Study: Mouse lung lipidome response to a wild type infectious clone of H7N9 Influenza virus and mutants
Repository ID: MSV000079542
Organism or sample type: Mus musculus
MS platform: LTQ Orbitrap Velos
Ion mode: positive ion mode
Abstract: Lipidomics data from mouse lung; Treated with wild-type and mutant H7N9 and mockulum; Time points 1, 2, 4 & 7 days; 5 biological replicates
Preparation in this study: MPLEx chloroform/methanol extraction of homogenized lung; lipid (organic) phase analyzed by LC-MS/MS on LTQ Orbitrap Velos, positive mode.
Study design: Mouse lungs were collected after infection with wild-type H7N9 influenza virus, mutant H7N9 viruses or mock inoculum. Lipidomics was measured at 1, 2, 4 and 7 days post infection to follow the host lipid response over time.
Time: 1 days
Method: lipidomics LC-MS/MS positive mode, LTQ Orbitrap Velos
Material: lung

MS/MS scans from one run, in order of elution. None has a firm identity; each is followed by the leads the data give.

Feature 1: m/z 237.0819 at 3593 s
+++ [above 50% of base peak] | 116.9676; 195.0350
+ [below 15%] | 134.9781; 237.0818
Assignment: Probably not a sample metabolite as such: calcium adduct ion, CaC8H21O3S+. (p = 0.93)

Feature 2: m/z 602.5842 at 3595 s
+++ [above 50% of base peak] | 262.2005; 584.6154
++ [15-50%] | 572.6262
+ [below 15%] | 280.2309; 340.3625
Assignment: Ion formula C40H76NO2+; adduct and structure open. This scan alone may not settle the call. Much of the strong signal is not assigned to this ion.

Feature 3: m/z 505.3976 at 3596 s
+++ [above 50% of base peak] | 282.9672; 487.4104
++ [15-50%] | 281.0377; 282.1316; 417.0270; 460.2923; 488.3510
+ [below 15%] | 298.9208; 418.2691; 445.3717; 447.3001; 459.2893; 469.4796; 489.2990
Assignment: Likely siloxane background ion. This scan alone may not settle the call. (p = 0.93)

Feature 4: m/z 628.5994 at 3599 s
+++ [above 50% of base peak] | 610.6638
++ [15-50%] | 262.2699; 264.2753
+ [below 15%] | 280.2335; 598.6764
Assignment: Ion formula C42H78NO2+; adduct and structure open. This scan alone may not settle the call. Much of the strong signal is not assigned to this ion.

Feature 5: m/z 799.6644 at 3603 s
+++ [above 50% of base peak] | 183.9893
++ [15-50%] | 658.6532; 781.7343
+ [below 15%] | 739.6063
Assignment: Best ion formula, uncertain: C46H92N2O6P+. This scan alone may not settle the call.

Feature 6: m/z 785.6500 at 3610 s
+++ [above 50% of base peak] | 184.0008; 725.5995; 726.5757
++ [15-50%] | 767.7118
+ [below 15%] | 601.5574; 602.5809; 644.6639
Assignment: Best ion formula, uncertain: C45H90N2O6P+. (p = 0.76).
Peak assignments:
184.0008 = C3H7NO6P+
726.5757 = C42H81NO6P+

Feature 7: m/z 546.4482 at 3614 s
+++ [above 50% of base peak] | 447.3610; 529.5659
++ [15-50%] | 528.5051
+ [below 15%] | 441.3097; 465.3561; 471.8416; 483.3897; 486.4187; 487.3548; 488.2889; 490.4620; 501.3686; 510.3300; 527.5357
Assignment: Best ion formula, uncertain: C34H60NO4+.

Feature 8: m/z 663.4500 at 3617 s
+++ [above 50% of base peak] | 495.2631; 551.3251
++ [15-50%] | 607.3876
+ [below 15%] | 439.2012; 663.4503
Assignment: Likely Tris(2,4-di-tert-butylphenyl)phosphate, CC(C)(C)c1ccc(OP(=O)(Oc2ccc(C(C)(C)C)cc2C(C)(C)C)Oc2ccc(C(C)(C)C)cc2C(C)(C)C)c(C(C)(C)C)c1 (C42H63O4P, [M+H]+). (p = 0.80).
Ranked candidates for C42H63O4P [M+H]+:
Tris(2,4-di-tert-butylphenyl)phosphate, CC(C)(C)c1ccc(OP(=O)(Oc2ccc(C(C)(C)C)cc2C(C)(C)C)Oc2ccc(C(C)(C)C)cc2C(C)(C)C)c(C(C)(C)C)c1, p=80%
tris(3,5-ditert-butylphenyl) phosphate, CC(C)(C)c1cc(OP(=O)(Oc2cc(C(C)(C)C)cc(C(C)(C)C)c2)Oc2cc(C(C)(C)C)cc(C(C)(C)C)c2)cc(C(C)(C)C)c1, p=4%
not listed, p=16%
Peak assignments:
439.2012 = C26H32O4P+
495.2631 = C30H40O4P+
551.3251 = C34H48O4P+
607.3876 = C38H56O4P+
663.4503 = precursor

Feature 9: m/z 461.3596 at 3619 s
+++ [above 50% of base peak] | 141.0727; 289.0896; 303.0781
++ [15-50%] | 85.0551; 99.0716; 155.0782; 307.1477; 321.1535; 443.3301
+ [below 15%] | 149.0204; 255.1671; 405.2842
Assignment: Ion formula C29H49O4+; adduct and structure open. This scan alone may not settle the call. Much of the strong signal is not assigned to this ion.

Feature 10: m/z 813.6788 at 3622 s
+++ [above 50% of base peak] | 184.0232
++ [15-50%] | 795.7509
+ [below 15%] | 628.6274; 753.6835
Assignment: Ion formula C47H94N2O6P+; adduct and structure open. Another ion of the same compound would help confirm this.

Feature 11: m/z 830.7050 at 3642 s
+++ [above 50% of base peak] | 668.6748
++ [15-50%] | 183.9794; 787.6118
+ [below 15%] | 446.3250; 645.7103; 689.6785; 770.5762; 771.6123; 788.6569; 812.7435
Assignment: Probably SM 42:2;O2, C47H93N2O6P, as [M+NH4]+. Another ion of the same compound would help confirm this. (p = 0.76)

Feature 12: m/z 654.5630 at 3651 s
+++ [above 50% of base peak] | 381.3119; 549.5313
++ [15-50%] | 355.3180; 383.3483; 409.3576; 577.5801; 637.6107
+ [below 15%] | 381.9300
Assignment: Ion formula C39H76NO6+; adduct and structure open. This scan alone may not settle the call.

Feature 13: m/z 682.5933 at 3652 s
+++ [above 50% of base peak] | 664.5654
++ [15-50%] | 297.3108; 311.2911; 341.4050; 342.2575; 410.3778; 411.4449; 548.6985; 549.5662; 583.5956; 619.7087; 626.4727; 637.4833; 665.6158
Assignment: Best ion formula, uncertain: C41H80NO6+.

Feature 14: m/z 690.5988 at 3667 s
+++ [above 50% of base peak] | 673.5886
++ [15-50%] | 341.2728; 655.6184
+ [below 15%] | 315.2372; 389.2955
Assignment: Best ion formula, uncertain: C43H80NO5+. Much of the strong signal is not assigned to this ion.

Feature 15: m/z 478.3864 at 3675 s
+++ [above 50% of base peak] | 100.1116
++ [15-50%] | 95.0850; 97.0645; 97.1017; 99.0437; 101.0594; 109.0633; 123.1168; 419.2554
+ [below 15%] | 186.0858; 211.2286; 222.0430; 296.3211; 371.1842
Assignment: Best ion formula, uncertain: C29H52NO4+. (p = 0.66).
Peak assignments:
95.0850 = C7H11+
97.0645 = C6H9O+
97.1017 = C7H13+
99.0437 = C5H7O2+
100.1116 = C6H14N+
101.0594 = C5H9O2+
123.1168 = C9H15+

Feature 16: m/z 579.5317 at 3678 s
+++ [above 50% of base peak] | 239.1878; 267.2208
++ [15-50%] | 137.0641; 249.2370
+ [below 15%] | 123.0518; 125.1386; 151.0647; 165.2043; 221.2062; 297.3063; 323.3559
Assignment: Ion formula C37H71O4+; adduct and structure open. This scan alone may not settle the call.

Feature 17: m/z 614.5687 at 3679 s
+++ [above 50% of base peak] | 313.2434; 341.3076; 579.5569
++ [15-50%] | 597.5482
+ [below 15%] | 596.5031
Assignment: Best ion formula, uncertain: C37H76NO5+.

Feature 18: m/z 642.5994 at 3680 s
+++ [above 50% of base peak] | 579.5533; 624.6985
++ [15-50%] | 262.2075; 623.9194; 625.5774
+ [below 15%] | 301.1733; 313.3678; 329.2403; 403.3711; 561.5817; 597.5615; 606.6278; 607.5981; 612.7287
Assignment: Best ion formula, uncertain: C39H80NO5+.

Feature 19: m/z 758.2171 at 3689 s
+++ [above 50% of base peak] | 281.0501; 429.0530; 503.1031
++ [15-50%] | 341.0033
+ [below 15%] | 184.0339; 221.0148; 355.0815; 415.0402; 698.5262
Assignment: Likely siloxane background ion. This scan alone may not settle the call. (p = 0.93)

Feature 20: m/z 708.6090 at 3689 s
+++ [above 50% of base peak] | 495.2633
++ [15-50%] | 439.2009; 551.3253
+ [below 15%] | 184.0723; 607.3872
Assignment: Best ion formula, uncertain: C43H82NO6+. The call may need more than this one scan. Much of the strong signal is not assigned to this ion.

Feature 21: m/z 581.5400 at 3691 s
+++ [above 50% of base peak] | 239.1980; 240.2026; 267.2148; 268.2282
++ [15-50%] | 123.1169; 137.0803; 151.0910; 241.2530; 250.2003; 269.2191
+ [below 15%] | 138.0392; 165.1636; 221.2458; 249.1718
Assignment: By mass alone: 165.1636 C12H21+, 123.1169 C9H15+.

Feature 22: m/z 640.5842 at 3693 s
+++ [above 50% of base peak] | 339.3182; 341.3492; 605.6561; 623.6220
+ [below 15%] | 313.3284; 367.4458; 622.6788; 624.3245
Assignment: Best ion formula, uncertain: C39H78NO5+. Much of the strong signal is not assigned to this ion.

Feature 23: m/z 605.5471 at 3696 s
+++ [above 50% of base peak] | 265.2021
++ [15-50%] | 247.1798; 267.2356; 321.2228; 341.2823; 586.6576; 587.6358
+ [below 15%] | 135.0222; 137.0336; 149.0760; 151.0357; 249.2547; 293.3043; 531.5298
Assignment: Ion formula C39H73O4+; adduct and structure open. This scan alone may not settle the call. Much of the strong signal is not assigned to this ion.

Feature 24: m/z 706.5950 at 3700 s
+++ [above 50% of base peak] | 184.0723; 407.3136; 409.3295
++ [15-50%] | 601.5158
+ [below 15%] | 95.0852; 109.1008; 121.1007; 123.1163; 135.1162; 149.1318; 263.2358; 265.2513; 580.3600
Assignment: By mass alone: 135.1162 C10H15+, 123.1163 C9H15+, 121.1007 C9H13+, 109.1008 C8H13+, 95.0852 C7H11+.

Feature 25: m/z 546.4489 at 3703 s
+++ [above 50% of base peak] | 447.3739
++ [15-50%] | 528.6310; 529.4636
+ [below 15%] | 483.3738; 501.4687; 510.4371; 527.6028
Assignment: Ion formula C34H60NO4+; adduct and structure open. This scan alone may not settle the call.

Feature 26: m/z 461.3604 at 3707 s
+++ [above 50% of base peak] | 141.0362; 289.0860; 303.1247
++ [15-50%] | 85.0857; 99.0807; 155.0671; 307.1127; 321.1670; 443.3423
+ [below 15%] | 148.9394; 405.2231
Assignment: Ion formula C29H49O4+; adduct and structure open. This scan alone may not settle the call. Much of the strong signal is not assigned to this ion.

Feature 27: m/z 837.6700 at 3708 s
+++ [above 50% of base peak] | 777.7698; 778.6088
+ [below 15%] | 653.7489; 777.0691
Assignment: Best ion formula, uncertain: C47H93N2NaO6P+. What was isolated is the M+2 isotope of that ion.

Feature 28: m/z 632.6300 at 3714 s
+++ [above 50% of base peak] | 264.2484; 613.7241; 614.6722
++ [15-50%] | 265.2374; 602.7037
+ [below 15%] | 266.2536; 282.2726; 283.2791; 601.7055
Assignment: Best ion formula, uncertain: C42H82NO2+. This scan alone may not settle the call. Much of the strong signal is not assigned to this ion.

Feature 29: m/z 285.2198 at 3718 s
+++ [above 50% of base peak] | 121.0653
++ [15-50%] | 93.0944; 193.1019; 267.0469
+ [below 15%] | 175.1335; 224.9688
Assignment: Ion formula C20H29O+; adduct and structure open. This scan alone may not settle the call. (p = 0.97).
Peak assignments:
121.0653 = C8H9O+
